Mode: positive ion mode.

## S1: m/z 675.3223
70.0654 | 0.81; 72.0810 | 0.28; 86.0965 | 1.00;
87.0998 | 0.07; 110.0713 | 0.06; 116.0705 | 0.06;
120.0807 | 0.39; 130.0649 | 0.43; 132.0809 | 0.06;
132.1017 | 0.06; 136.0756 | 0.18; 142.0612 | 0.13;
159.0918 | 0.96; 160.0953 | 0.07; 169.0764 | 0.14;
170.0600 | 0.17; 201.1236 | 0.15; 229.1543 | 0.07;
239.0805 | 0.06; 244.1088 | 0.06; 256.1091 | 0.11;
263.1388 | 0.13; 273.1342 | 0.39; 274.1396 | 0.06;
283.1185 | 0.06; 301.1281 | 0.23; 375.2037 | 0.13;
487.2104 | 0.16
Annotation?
Small ions: 159.0918 C10H11N2+, 132.0809 C9H10N+, 130.0649 C9H8N+, 116.0705 C5H10NO2+, 86.0965 C5H12N+, 72.0810 C4H10N+, 70.0654 C4H8N+. Commonly read as 159.0918 (tryptophan immonium), 130.0649 (indole methylene), 86.0965 (leucine or isoleucine immonium), though other structures fit. It comes off at 196 s.

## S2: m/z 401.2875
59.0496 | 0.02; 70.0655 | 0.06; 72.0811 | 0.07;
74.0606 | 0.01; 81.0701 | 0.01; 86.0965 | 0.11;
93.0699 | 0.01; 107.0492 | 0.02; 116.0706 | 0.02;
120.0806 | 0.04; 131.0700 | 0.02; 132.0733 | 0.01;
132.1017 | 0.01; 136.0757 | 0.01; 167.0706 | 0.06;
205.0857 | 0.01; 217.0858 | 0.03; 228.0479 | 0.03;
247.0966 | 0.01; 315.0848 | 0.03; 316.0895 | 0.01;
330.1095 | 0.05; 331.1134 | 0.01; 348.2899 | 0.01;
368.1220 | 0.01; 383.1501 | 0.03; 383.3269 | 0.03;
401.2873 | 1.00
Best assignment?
Small ions: 116.0706 C5H10NO2+, 93.0699 C7H9+, 86.0965 C5H12N+, 81.0701 C6H9+, 74.0606 C3H8NO+, 72.0811 C4H10N+, 70.0655 C4H8N+, 59.0496 C3H7O+. Commonly read as 86.0965 (leucine or isoleucine immonium), 70.0655 (proline immonium), though other structures fit. It comes off at 197 s.

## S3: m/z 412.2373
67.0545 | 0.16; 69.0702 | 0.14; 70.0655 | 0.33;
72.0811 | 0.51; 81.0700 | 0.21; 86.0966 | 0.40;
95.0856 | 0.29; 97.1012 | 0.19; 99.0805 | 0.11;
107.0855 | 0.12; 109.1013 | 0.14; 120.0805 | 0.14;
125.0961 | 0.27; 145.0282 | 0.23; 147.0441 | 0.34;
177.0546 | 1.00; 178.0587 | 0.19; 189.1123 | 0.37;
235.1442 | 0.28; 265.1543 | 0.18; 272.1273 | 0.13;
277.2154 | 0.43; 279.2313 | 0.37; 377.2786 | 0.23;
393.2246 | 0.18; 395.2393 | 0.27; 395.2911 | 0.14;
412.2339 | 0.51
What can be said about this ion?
Small ions: 109.1013 C8H13+, 107.0855 C8H11+, 97.1012 C7H13+, 95.0856 C7H11+, 86.0966 C5H12N+, 81.0700 C6H9+, 72.0811 C4H10N+, 70.0655 C4H8N+, 69.0702 C5H9+, 67.0545 C5H7+. Commonly read as 86.0966 (leucine or isoleucine immonium), 70.0655 (proline immonium), though other structures fit. It comes off at 192 s.

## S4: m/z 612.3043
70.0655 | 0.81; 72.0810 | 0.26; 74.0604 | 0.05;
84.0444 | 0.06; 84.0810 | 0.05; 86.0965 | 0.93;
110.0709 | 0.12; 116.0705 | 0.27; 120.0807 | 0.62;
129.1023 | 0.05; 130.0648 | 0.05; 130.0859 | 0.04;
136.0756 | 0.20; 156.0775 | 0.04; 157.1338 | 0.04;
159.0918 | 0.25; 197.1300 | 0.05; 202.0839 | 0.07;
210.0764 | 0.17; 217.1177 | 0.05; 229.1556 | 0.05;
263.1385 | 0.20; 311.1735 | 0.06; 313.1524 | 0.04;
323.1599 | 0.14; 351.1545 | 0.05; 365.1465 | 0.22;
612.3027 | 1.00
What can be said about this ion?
Likely formula C34H43N3O6 ([M+Na]+, ion C34H43N3NaO6+). This ion alone may not settle the call. Confidence 0.77. It comes off at 197 s.
Fragment ions: 612.3027 C34H43N3NaO6+ precursor | 365.1465 C19H22N2NaO4+ | 313.1524 C16H22N2NaO3+ | 263.1385 C14H19N2O3+ | 217.1177 C9H17N2O4+ | 210.0764 C10H12NO4+ | 202.0839 C10H13NNaO2+ | 159.0918 C10H11N2+ | 157.1338 C8H17N2O+ | 136.0756 C8H10NO+ | 130.0859 C6H12NO2+ | 130.0648 C9H8N+ | 116.0705 C5H10NO2+ | 110.0709 C5H8N3+ | 86.0965 C5H12N+ | 84.0810 C5H10N+ | 84.0444 C4H6NO+ | 74.0604 C3H8NO+ | 72.0810 C4H10N+ | 70.0655 C4H8N+

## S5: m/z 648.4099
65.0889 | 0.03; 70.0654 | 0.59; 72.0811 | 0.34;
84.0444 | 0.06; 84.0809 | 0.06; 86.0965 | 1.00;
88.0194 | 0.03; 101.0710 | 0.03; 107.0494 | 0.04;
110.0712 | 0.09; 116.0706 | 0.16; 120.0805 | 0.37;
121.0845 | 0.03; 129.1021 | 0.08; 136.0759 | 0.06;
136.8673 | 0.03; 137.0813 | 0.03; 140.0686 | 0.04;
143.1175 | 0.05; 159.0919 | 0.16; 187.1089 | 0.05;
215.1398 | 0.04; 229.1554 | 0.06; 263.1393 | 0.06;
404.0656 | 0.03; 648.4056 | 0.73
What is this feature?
Small ions: 159.0919 C10H11N2+, 136.0759 C8H10NO+, 116.0706 C5H10NO2+, 86.0965 C5H12N+, 84.0809 C5H10N+, 84.0444 C4H6NO+, 72.0811 C4H10N+, 70.0654 C4H8N+. Commonly read as 159.0919 (tryptophan immonium), 86.0965 (leucine or isoleucine immonium), 70.0654 (proline immonium), though other structures fit. It comes off at 198 s.

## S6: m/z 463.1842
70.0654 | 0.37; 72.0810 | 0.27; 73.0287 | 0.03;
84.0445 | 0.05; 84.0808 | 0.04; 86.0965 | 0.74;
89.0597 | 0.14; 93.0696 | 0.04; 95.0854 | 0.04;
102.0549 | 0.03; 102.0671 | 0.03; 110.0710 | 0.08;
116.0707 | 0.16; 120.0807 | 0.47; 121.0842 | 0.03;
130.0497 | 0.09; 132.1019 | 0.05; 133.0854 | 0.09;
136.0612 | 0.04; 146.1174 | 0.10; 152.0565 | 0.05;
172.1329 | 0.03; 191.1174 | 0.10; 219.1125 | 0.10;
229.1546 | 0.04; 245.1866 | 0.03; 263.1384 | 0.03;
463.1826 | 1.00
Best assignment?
[M+Na]+ of C24H28N2O6; best candidate, uncertain: Diferuloyl putrescine, COc1cc(C=CC(=O)NCCCCNC(=O)C=Cc2ccc(O)c(OC)c2)ccc1O. A better scan would help confirm this. Confidence 0.58. It comes off at 197 s.
Chance of each structure for C24H28N2O6 [M+Na]+: Diferuloyl putrescine, COc1cc(C=CC(=O)NCCCCNC(=O)C=Cc2ccc(O)c(OC)c2)ccc1O, p=58% | COc1ccc(C=CC(=O)NCCCCNC(=O)C=Cc2ccc(OC)c(O)c2)cc1O, p=4% | other, p=38%
Fragment ions: 463.1826 C24H28N2NaO6+ precursor | 263.1384 C14H19N2O3+ | 229.1546 C11H21N2O3+ | 219.1125 C12H15N2O2+ | 191.1174 C11H15N2O+ | 146.1174 C7H16NO2+ | 136.0612 C4H10NO4+ | 132.1019 C6H14NO2+ | 130.0497 C5H8NO3+ | 116.0707 C5H10NO2+ | 102.0549 C4H8NO2+ | 95.0854 C7H11+ | 93.0696 C7H9+ | 86.0965 C5H12N+ | 84.0808 C5H10N+ | 84.0445 C4H6NO+ | 73.0287 C3H5O2+ | 72.0810 C4H10N+ | 70.0654 C4H8N+

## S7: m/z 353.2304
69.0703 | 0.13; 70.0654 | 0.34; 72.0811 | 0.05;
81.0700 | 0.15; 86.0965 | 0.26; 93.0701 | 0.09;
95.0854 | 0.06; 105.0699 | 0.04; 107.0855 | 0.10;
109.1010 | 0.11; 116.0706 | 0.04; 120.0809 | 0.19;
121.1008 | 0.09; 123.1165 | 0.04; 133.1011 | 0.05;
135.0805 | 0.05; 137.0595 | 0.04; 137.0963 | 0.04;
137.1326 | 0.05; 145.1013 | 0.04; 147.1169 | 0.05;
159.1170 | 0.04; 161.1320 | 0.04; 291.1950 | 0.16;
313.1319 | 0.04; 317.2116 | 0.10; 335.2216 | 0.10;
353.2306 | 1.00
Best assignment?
Precursor loses H2O to 335.2216. Small ions: 161.1320 C12H17+, 159.1170 C12H15+, 147.1169 C11H15+, 145.1013 C11H13+, 137.1326 C10H17+, 137.0963 C9H13O+, 133.1011 C10H13+, 123.1165 C9H15+, 121.1008 C9H13+, 116.0706 C5H10NO2+, 109.1010 C8H13+, 107.0855 C8H11+, 105.0699 C8H9+, 95.0854 C7H11+, 93.0701 C7H9+, 86.0965 C5H12N+, 81.0700 C6H9+, 72.0811 C4H10N+, 70.0654 C4H8N+, 69.0703 C5H9+. Commonly read as 86.0965 (leucine or isoleucine immonium), 70.0654 (proline immonium), though other structures fit. It comes off at 196 s.

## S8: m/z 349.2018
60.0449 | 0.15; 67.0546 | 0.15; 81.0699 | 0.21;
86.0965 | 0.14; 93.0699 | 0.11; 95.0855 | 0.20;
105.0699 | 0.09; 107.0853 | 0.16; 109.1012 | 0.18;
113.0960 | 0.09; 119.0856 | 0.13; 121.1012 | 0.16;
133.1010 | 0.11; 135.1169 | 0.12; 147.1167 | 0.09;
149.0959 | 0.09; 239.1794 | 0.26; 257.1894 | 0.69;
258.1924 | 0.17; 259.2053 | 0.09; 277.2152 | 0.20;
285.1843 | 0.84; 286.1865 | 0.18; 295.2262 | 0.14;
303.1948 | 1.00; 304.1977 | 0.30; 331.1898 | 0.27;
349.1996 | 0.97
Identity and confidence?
Small ions: 147.1167 C11H15+, 135.1169 C10H15+, 133.1010 C10H13+, 121.1012 C9H13+, 119.0856 C9H11+, 109.1012 C8H13+, 107.0853 C8H11+, 105.0699 C8H9+, 95.0855 C7H11+, 93.0699 C7H9+, 86.0965 C5H12N+, 81.0699 C6H9+, 67.0546 C5H7+, 60.0449 C2H6NO+. It comes off at 199 s.

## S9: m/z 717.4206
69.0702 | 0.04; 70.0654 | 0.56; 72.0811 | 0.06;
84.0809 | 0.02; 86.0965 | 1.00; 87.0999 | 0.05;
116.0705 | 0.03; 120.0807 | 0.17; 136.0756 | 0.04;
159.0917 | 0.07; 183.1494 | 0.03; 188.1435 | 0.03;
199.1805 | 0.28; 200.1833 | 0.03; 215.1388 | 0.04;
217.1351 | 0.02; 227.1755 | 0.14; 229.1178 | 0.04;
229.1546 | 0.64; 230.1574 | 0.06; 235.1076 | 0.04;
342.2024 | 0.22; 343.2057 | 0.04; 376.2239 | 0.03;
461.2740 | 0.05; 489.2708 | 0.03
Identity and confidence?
Likely formula C36H56N6O9 ([M+H]+, ion C36H57N6O9+). Confidence 0.80. It comes off at 198 s.
Fragment ions: 342.2024 C16H28N3O5+ | 235.1076 C12H15N2O3+ | 229.1546 C11H21N2O3+ | 229.1178 C10H17N2O4+ | 227.1755 C12H23N2O2+ | 199.1805 C11H23N2O+ | 159.0917 C10H11N2+ | 86.0965 C5H12N+ | 72.0811 C4H10N+ | 70.0654 C4H8N+

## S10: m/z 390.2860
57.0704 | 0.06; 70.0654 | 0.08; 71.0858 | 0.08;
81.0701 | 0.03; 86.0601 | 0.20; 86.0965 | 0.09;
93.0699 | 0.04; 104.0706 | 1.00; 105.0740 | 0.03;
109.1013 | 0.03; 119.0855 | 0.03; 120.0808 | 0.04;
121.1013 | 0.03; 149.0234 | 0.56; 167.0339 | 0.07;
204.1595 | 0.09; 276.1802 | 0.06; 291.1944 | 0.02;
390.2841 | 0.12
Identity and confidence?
Small ions: 104.0706 C4H10NO2+, 86.0965 C5H12N+, 86.0601 C4H8NO+, 71.0858 C5H11+, 70.0654 C4H8N+, 57.0704 C4H9+. It comes off at 194 s.

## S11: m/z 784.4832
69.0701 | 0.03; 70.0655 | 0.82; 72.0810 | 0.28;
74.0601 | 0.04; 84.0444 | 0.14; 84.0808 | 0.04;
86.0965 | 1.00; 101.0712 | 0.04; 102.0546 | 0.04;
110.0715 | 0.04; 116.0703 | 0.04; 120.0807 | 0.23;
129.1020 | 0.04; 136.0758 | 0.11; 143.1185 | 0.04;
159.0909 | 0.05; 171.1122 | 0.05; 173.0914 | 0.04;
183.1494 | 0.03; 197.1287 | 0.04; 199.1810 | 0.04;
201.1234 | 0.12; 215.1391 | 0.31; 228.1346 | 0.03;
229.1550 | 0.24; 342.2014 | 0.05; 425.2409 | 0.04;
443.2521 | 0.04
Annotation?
Small ions: 136.0758 C8H10NO+, 86.0965 C5H12N+, 84.0444 C4H6NO+, 72.0810 C4H10N+, 70.0655 C4H8N+. Commonly read as 86.0965 (leucine or isoleucine immonium), 70.0655 (proline immonium), though other structures fit. It comes off at 192 s.

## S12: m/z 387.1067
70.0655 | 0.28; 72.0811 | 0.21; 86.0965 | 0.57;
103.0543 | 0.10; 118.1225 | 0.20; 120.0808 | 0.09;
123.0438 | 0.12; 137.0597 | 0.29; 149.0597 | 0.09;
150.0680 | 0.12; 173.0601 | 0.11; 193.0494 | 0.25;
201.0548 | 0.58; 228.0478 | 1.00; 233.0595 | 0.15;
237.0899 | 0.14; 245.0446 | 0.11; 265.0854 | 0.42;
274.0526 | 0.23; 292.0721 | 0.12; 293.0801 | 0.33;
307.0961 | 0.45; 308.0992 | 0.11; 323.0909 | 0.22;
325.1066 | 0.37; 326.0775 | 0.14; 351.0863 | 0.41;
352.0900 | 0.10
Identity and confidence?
Precursor loses 2 H2O to 351.0863, CH2O2 + H2O to 323.0909. Small ions: 118.1225 C6H16NO+, 103.0543 C8H7+, 86.0965 C5H12N+, 72.0811 C4H10N+, 70.0655 C4H8N+. Commonly read as 86.0965 (leucine or isoleucine immonium), 70.0655 (proline immonium), though other structures fit. It comes off at 196 s.

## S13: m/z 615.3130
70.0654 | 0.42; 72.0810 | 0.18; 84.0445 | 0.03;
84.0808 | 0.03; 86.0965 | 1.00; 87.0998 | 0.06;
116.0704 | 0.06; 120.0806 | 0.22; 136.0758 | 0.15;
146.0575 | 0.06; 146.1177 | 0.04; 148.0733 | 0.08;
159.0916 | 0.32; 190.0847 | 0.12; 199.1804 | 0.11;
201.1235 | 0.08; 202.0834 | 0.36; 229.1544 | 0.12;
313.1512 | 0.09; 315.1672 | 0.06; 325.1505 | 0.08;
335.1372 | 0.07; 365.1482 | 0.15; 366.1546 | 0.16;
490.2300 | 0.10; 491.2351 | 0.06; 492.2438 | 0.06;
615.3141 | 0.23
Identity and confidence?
[M+Na]+ of C33H44N4O6; best candidate, uncertain: Urobilinogen, CCC1=C(C)C(Cc2[nH]c(Cc3[nH]c(CC4NC(=O)C(C)=C4CC)c(C)c3CCC(=O)O)c(CCC(=O)O)c2C)NC1=O. Confidence 0.55. It comes off at 194 s.
Chance of each structure for C33H44N4O6 [M+Na]+: Urobilinogen, CCC1=C(C)C(Cc2[nH]c(Cc3[nH]c(CC4NC(=O)C(C)=C4CC)c(C)c3CCC(=O)O)c(CCC(=O)O)c2C)NC1=O, p=55% | CCC1=C(C)C(Cc2[nH]c(Cc3[nH]c(CC4NC(=O)C(CC)=C4C)c(C)c3CCC(=O)O)c(CCC(=O)O)c2C)NC1=O, p=9% | other, p=36%
Fragment ions: 615.3141 C33H44N4NaO6+ precursor | 492.2438 C26H35N3NaO5+ | 491.2351 C32H31N2O3+ | 490.2300 C26H33N3NaO5+ | 229.1544 C11H21N2O3+ | 201.1235 C9H17N2O3+ | 199.1804 C11H23N2O+ | 159.0916 C10H11N2+ | 148.0733 C7H11NNaO+ | 146.0575 C7H9NNaO+ | 136.0758 C8H10NO+ | 116.0704 C5H10NO2+ | 86.0965 C5H12N+ | 72.0810 C4H10N+ | 70.0654 C4H8N+

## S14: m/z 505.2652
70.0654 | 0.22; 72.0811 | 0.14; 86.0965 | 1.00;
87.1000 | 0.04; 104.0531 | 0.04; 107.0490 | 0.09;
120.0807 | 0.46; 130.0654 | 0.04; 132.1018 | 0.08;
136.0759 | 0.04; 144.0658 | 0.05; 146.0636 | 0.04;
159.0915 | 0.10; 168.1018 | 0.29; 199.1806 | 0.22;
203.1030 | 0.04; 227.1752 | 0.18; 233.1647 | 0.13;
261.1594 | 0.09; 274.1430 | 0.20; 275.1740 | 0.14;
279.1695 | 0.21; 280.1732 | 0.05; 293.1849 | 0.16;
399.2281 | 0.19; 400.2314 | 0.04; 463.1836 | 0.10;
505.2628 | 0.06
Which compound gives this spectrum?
Likely formula C25H36N4O7 ([M+H]+, ion C25H37N4O7+). A better scan would help confirm this. Confidence 0.74. It comes off at 194 s.
Fragment ions: 505.2628 C25H37N4O7+ precursor | 399.2281 C23H31N2O4+ | 293.1849 C16H25N2O3+ | 279.1695 C15H23N2O3+ | 275.1740 C16H23N2O2+ | 274.1430 C16H20NO3+ | 261.1594 C15H21N2O2+ | 233.1647 C14H21N2O+ | 227.1752 C12H23N2O2+ | 203.1030 C8H15N2O4+ | 199.1806 C11H23N2O+ | 168.1018 C9H14NO2+ | 159.0915 C10H11N2+ | 144.0658 C6H10NO3+ | 136.0759 C8H10NO+ | 132.1018 C6H14NO2+ | 130.0654 C9H8N+ | 107.0490 C7H7O+ | 86.0965 C5H12N+ | 72.0811 C4H10N+ | 70.0654 C4H8N+

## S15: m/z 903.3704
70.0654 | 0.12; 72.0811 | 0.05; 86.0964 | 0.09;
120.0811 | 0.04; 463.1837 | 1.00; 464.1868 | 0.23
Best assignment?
Small ions: 86.0964 C5H12N+, 72.0811 C4H10N+, 70.0654 C4H8N+. It comes off at 192 s.

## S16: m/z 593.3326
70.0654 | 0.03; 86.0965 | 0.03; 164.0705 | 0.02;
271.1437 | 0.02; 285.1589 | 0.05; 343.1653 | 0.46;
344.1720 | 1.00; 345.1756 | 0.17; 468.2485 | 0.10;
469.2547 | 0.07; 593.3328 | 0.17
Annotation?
Likely formula C33H44N4O6 ([M+H]+, ion C33H45N4O6+). Confidence 0.74. It comes off at 194 s.
Chance of each structure for C33H44N4O6 [M+H]+: CCC1=C(C)C(Cc2[nH]c(C=C3N=C(CC4NC(=O)C(C)C4CC)C(C)=C3CCC(=O)O)c(CCC(=O)O)c2C)NC1=O (in silico), p=16% | other, p=84%
Fragment ions: 593.3328 C33H45N4O6+ precursor | 468.2485 C26H34N3O5+ | 344.1720 C19H24N2O4+• | 343.1653 C19H23N2O4+ | 285.1589 C17H21N2O2+

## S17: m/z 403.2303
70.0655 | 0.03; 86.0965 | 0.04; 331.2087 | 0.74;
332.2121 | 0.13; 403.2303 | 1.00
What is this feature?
Likely formula C18H36O8 ([M+Na]+, ion C18H36NaO8+). A better scan would help confirm this. Confidence 0.78. It comes off at 198 s.
Chance of each structure for C18H36O8 [M+Na]+: CC(O)COC(C)COC(C)COC(C)COC(C)COCCC(=O)O, p=23% | CCC(C)COCCOCCOCCOCCOCCOCCC(=O)O, p=9% | other, p=68%
Fragment ions: 403.2303 C18H36NaO8+ precursor | 331.2087 C15H32NaO6+ (loss of C3H4O2)

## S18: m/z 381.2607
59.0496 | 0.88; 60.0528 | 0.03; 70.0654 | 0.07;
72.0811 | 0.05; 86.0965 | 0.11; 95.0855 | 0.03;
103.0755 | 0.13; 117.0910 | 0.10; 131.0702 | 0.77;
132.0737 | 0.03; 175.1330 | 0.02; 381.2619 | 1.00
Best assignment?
Small ions: 86.0965 C5H12N+, 72.0811 C4H10N+, 70.0654 C4H8N+, 59.0496 C3H7O+. It comes off at 197 s.

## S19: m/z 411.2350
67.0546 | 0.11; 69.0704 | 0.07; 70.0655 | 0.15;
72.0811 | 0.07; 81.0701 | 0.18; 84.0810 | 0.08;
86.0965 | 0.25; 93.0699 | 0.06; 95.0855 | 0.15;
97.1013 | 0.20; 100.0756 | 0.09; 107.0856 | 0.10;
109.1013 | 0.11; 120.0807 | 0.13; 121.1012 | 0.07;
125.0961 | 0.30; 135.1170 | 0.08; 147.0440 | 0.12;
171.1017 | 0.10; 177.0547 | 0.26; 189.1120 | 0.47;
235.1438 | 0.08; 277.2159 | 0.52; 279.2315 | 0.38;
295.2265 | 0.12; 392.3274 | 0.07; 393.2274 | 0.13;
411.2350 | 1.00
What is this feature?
Small ions: 135.1170 C10H15+, 121.1012 C9H13+, 109.1013 C8H13+, 107.0856 C8H11+, 97.1013 C7H13+, 95.0855 C7H11+, 93.0699 C7H9+, 86.0965 C5H12N+, 84.0810 C5H10N+, 81.0701 C6H9+, 72.0811 C4H10N+, 70.0655 C4H8N+, 69.0704 C5H9+, 67.0546 C5H7+. Commonly read as 86.0965 (leucine or isoleucine immonium), 70.0655 (proline immonium), though other structures fit. It comes off at 193 s.

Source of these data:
Organism or sample type: Mus musculus
Instrument: Q Exactive
Sample: method: C18 UHPLC, Q Exactive, positive mode; strain: C57BL/6N; material: feces
Data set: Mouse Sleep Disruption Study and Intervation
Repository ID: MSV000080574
